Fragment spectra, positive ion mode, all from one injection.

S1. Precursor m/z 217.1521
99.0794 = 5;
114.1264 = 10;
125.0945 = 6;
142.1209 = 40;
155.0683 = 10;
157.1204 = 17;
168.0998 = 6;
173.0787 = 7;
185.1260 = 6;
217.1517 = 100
Precursor loses CH4O to 185.1260, C2H5NO2 to 142.1209. It comes off at 289 s.

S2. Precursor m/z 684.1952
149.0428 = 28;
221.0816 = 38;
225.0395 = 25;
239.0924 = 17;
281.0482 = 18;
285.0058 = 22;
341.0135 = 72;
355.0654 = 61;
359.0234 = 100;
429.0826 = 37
Reads as siloxane background ion. Estimated probability 0.95. It comes off at 275 s.

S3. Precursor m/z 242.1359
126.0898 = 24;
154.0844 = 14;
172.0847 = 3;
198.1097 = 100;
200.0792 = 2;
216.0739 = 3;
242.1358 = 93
Tentative formulas, best first: C10H21NNaO4+, score 0.09. It comes off at 262 s.

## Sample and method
Organism: Homo sapiens
MS platform: LTQ Orbitrap Velos
This injection: time: 48 h; method: lipidomics LC-MS/MS, positive mode, C18 column, LTQ Orbitrap Velos; strain: Calu-3; material: cultured lung cells, lipid extract; treatment: mock infection; extract: MPLEx chloroform/methanol, organic phase (lipids)
Data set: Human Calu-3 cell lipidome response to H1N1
